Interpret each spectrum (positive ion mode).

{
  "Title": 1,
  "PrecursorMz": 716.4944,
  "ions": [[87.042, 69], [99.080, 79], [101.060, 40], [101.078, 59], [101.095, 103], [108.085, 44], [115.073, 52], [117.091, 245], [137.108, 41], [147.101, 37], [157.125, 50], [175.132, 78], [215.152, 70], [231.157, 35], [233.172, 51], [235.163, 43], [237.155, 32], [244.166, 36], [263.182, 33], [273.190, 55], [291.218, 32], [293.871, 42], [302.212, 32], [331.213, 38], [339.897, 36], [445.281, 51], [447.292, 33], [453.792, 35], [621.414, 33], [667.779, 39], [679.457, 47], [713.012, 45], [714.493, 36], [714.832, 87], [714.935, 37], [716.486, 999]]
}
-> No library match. Formula: undetermined. Low-mass fragments fit 147.101 C7H15O3+, 137.108 C8H13N2+, 101.060 C5H9O2+, 99.080 C6H11O+. Observed at 9.5 min.

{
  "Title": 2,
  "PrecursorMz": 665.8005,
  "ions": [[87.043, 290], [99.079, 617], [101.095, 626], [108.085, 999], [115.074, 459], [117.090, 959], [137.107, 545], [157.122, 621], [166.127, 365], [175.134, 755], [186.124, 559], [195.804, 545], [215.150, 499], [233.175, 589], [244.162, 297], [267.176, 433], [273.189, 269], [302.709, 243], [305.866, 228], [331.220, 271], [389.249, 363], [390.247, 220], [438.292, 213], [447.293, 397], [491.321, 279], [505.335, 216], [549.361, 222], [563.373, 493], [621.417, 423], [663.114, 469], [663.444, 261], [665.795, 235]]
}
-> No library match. Formula: undetermined. Low-mass fragments fit 157.122 C9H17O2+, 137.107 C8H13N2+, 87.043 C4H7O2+. Observed at 9.5 min.

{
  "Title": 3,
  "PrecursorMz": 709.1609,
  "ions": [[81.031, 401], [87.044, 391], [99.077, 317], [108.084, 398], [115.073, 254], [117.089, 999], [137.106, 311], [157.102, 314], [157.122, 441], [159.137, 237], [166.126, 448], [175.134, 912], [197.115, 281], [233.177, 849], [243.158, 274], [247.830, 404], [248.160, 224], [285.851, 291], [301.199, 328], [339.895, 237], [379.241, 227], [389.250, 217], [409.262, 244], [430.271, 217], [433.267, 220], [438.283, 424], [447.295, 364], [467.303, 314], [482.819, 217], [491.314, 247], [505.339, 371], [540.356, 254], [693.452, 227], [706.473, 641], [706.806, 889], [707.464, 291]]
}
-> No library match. Formula: undetermined. Low-mass fragments fit 157.122 C9H17O2+, 87.044 C4H7O2+. Observed at 9.5 min.

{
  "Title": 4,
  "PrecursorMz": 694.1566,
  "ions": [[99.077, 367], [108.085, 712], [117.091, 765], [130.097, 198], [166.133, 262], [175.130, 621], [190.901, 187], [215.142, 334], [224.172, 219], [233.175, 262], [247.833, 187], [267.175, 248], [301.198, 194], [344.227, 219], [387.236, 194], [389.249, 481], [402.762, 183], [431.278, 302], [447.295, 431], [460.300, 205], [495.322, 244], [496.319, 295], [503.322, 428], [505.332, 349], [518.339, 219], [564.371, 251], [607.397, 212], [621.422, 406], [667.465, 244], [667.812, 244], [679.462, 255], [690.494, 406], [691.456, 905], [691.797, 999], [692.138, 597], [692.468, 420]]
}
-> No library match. Formula: undetermined. Low-mass fragments fit 166.133 C9H16N3+, 130.097 C5H12N3O+, 117.091 C6H13O2+. Observed at 9.6 min.

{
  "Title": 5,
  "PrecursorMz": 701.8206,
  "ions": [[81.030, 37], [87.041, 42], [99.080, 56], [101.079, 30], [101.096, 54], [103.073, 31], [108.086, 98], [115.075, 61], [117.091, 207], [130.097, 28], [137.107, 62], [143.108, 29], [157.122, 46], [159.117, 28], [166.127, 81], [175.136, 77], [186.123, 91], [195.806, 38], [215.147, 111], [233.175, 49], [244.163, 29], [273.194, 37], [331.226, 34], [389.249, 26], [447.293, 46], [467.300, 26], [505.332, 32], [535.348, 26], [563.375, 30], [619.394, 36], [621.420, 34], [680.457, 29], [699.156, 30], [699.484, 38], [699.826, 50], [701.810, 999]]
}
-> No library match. Formula: undetermined. Low-mass fragments fit 157.122 C9H17O2+, 137.107 C8H13N2+, 130.097 C5H12N3O+, 117.091 C6H13O2+, 101.096 C6H13O+, 99.080 C6H11O+. Observed at 9.6 min.

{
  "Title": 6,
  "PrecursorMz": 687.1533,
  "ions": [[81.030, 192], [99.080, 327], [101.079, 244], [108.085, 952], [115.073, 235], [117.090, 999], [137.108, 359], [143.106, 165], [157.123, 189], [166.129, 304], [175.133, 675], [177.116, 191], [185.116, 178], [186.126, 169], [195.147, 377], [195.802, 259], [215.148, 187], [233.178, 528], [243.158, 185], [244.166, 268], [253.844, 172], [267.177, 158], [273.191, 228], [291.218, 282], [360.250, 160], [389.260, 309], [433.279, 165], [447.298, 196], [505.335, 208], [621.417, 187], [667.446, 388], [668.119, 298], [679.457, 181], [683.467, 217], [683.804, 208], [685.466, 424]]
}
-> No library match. Formula: undetermined. Low-mass fragments fit 143.106 C8H15O2+, 99.080 C6H11O+. Observed at 9.6 min.

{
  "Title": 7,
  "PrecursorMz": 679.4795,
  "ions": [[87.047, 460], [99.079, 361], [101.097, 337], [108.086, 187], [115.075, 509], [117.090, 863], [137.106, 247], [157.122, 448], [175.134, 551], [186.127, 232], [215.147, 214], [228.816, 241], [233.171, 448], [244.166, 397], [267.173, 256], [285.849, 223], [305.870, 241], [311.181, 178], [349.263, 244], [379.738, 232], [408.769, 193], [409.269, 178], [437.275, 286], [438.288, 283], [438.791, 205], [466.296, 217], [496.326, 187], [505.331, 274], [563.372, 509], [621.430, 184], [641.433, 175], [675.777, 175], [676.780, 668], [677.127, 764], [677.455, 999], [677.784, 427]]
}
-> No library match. Formula: undetermined. Low-mass fragments fit 157.122 C9H17O2+, 137.106 C8H13N2+. Observed at 9.7 min.

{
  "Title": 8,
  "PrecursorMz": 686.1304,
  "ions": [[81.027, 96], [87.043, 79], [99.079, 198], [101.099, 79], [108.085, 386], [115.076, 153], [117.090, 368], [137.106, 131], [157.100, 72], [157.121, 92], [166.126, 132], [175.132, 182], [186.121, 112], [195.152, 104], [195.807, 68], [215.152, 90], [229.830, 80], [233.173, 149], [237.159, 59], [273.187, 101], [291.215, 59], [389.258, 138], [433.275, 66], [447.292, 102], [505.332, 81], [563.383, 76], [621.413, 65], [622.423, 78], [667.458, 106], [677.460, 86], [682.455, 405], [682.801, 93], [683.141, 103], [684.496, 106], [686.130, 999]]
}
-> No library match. Formula: undetermined. Low-mass fragments fit 157.100 C12H13+, 137.106 C8H13N2+. Observed at 9.7 min.

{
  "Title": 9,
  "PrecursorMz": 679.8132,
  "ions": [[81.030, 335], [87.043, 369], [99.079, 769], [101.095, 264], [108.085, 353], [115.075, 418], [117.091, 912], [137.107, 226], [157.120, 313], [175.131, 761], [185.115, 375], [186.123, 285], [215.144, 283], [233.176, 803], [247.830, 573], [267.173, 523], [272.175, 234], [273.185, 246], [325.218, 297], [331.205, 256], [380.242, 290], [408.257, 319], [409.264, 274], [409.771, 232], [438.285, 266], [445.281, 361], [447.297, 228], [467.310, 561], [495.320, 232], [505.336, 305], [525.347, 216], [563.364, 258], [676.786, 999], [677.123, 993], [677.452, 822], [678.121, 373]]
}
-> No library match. Formula: undetermined. Low-mass fragments fit 137.107 C8H13N2+, 117.091 C6H13O2+, 87.043 C4H7O2+. Observed at 9.7 min.

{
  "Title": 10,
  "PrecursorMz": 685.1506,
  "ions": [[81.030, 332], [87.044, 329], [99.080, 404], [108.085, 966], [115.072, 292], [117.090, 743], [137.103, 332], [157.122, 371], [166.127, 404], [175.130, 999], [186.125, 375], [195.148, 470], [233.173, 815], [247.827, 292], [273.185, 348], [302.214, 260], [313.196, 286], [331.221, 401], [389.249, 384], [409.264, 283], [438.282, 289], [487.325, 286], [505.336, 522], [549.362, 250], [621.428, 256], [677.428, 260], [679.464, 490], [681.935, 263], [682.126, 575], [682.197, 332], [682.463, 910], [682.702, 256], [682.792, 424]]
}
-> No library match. Formula: undetermined. Low-mass fragments fit 157.122 C9H17O2+, 99.080 C6H11O+, 87.044 C4H7O2+. Observed at 9.7 min.

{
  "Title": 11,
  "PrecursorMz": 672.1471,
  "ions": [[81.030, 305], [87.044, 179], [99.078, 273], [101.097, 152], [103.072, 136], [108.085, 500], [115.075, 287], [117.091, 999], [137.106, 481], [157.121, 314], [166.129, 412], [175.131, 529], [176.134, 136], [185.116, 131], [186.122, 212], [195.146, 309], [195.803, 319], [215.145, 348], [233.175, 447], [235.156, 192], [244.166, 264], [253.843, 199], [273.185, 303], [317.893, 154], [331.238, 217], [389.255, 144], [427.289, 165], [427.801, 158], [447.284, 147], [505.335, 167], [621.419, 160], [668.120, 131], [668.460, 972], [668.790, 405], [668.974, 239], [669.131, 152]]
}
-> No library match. Formula: undetermined. Low-mass fragments fit 137.106 C8H13N2+, 117.091 C6H13O2+, 115.075 C6H11O2+, 87.044 C4H7O2+. Observed at 9.7 min.

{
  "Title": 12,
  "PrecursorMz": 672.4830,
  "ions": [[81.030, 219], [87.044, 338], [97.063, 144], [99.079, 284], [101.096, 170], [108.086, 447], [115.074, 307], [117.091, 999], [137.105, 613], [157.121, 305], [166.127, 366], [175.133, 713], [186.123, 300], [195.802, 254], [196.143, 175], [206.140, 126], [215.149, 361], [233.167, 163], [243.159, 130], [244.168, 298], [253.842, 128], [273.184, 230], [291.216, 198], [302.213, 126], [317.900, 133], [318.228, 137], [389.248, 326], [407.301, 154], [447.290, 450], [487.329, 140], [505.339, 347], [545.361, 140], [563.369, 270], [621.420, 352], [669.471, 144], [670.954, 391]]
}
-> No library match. Formula: undetermined. Low-mass fragments fit 117.091 C6H13O2+, 87.044 C4H7O2+. Observed at 9.8 min.

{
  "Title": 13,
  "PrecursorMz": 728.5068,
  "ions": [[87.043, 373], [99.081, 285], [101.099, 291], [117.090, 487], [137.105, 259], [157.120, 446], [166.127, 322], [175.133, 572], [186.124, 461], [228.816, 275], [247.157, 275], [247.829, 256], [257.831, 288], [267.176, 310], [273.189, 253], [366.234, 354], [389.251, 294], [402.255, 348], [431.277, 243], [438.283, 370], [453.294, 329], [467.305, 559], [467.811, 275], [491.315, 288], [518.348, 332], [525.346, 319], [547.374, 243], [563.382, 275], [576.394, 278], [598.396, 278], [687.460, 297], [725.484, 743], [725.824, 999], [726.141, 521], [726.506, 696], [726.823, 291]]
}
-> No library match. Formula: undetermined. Low-mass fragments fit 117.090 C6H13O2+, 99.081 C6H11O+, 87.043 C4H7O2+. Observed at 9.8 min.

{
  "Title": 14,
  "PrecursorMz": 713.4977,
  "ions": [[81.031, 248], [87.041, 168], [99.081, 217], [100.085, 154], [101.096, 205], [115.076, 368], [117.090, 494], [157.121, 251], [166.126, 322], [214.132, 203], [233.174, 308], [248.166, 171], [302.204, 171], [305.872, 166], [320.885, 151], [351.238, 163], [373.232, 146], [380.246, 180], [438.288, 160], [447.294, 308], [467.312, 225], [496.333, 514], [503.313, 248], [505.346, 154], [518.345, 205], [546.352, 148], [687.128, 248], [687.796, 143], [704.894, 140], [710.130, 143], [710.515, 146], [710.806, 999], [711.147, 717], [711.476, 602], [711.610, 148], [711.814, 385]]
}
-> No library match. Formula: undetermined. Low-mass fragments fit 115.076 C6H11O2+, 101.096 C6H13O+. Observed at 9.8 min.

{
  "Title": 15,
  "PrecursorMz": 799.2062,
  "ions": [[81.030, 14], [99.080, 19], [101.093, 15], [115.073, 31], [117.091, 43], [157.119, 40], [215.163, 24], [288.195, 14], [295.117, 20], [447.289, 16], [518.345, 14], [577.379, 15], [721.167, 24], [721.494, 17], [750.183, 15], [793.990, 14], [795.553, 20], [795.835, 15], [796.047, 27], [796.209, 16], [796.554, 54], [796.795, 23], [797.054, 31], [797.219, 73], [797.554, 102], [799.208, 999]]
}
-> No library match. Formula: undetermined. Low-mass fragments fit 117.091 C6H13O2+, 99.080 C6H11O+. Observed at 9.9 min.

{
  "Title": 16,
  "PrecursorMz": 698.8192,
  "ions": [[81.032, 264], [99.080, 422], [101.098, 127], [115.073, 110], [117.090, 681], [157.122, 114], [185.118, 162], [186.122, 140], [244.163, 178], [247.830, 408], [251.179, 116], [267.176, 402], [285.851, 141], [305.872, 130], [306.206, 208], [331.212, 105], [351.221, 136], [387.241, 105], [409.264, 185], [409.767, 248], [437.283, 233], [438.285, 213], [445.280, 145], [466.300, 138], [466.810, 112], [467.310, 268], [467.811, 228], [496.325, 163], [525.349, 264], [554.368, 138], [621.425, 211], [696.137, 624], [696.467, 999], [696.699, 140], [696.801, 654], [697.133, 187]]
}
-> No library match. Formula: undetermined. Low-mass fragments fit 157.122 C9H17O2+, 99.080 C6H11O+. Observed at 9.9 min.
